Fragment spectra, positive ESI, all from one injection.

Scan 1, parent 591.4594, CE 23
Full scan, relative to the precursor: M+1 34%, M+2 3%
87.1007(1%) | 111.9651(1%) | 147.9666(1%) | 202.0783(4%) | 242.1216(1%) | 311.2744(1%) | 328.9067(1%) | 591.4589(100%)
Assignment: Tentative composition C34H64NaO6+. A better scan would help confirm this. Elutes at 17.0 min.

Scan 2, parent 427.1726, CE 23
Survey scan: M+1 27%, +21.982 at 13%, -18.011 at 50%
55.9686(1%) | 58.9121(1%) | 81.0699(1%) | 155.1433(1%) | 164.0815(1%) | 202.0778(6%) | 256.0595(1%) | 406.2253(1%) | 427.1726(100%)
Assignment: Tentative composition C22H28NaO7+. Another ion of the same compound would help confirm this. Elutes at 17.0 min.
Assigned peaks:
81.0699: C6H9+
155.1433: C10H19O+
427.1726: precursor

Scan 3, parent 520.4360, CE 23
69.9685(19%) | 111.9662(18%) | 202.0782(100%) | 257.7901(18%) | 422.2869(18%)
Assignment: Tentative composition C32H58NO4+. The spectrum may be mixed. Elutes at 17.0 min.

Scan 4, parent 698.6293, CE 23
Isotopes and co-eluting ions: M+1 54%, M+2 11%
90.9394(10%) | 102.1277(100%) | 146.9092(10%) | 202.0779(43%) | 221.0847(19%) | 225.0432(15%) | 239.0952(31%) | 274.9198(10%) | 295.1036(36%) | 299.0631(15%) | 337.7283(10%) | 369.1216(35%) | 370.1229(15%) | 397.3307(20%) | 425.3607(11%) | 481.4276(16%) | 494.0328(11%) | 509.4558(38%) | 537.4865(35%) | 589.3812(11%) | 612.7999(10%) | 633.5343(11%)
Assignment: The ion is C42H84NO6+. Elutes at 17.0 min.

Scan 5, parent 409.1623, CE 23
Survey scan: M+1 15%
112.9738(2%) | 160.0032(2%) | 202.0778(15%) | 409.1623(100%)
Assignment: Tentative composition C22H26NaO6+. Another ion of the same compound would help confirm this. Elutes at 17.0 min.

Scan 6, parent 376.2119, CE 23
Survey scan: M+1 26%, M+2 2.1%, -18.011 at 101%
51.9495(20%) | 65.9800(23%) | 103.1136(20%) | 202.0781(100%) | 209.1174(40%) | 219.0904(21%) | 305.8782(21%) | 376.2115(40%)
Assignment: [M+NH4]+ of C21H26O5, probably Bisphenol A (2,3-dihydroxypropyl) glycidyl ether, CC(C)(c1ccc(OCC(O)CO)cc1)c1ccc(OCC2CO2)cc1. A better scan would help confirm this. Elutes at 17.0 min.
Assigned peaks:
209.1174: C12H17O3+ loss of C9H13NO2
376.2115: precursor
Possible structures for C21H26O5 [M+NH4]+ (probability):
Bisphenol A (2,3-dihydroxypropyl) glycidyl ether, CC(C)(c1ccc(OCC(O)CO)cc1)c1ccc(OCC2CO2)cc1 0.71
none of these 0.29

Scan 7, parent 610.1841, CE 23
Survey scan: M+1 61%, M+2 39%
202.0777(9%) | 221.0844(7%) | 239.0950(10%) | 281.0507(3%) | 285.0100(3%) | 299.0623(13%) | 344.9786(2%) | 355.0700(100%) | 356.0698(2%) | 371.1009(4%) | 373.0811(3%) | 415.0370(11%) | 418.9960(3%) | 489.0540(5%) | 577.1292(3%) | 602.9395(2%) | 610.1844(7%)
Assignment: Reads as siloxane background ion. Elutes at 17.0 min.

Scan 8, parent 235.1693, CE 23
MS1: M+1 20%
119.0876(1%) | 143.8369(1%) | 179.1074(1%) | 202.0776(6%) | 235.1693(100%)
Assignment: Tentative composition C15H23O2+. Elutes at 17.0 min.

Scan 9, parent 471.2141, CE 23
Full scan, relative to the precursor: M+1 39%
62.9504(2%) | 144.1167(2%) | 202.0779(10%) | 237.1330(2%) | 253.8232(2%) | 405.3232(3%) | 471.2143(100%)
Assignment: Formula candidates: C23H36O8P+, score 0.16. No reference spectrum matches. Elutes at 17.0 min.

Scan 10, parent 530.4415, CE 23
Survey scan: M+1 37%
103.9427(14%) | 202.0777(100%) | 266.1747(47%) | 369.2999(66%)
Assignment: Tentative composition C30H60NO6+. Elutes at 17.0 min.

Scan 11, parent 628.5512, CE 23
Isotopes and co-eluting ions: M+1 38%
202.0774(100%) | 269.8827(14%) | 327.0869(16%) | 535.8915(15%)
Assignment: Tentative composition C37H74NO6+. Elutes at 17.0 min.

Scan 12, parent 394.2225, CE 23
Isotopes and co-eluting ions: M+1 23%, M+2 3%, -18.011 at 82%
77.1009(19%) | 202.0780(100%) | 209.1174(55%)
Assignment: Tentative composition C21H32NO6+. Elutes at 17.0 min.
Assigned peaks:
209.1174: C12H17O3+ loss of C9H15NO3
Possible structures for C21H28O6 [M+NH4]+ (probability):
Bisphenol A bis(2,3-dihydroxypropyl) ether, CC(C)(c1ccc(OCC(O)CO)cc1)c1ccc(OCC(O)CO)cc1 0.15
none of these 0.85

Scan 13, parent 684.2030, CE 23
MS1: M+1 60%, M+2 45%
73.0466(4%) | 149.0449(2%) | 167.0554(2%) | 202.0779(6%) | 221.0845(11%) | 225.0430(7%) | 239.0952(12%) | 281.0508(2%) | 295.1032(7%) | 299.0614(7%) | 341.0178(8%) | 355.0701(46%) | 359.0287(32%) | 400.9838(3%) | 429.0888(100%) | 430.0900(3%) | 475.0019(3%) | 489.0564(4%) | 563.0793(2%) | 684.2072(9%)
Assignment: Reads as siloxane background ion. Elutes at 17.0 min.

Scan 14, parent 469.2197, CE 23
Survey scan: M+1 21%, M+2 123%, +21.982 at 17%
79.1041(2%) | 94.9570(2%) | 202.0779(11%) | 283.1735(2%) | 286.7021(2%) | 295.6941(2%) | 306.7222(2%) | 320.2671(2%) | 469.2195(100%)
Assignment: Tentative composition C25H34NaO7+. A better scan would help confirm this. Elutes at 17.1 min.

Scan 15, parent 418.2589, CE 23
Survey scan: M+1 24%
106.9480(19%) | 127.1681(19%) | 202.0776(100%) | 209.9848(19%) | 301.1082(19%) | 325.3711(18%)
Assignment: Formula candidates: C24H36NO5+, score 0.08. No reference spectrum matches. Elutes at 17.1 min.

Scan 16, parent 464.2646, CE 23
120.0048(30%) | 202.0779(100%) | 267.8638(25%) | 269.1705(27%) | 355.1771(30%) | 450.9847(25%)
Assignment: Tentative composition C25H38NO7+. Another ion of the same compound would help confirm this. The spectrum may be mixed. Elutes at 17.1 min.

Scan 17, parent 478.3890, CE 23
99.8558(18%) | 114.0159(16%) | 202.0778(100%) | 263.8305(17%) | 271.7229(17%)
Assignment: Tentative composition C29H52NO4+. The spectrum may be mixed. Elutes at 17.1 min.

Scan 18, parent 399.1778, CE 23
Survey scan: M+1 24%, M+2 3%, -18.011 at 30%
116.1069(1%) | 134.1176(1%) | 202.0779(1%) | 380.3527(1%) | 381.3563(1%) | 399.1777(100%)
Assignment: Tentative composition C21H28NaO6+. Another ion of the same compound would help confirm this. Elutes at 17.1 min.

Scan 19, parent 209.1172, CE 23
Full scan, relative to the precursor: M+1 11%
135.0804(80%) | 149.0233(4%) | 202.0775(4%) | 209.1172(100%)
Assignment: C12H17O3+; most likely C12H16O3 as [M+H]+. No structure assigned. Elutes at 17.1 min.
Assigned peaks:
135.0804: C9H11O+ loss of C3H6O2
209.1172: precursor

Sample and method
Source: Homo sapiens
Acquired on: Thermo Orbitrap Exploris 240
Run details: strain: HFF-hTERT fibroblasts; treatment: HCMV infection (TB40/E-GFP); time: 24 hours post infection; material: cultured fibroblast cells; sample source: Primary human fibroblast cells (HFF)
Dataset: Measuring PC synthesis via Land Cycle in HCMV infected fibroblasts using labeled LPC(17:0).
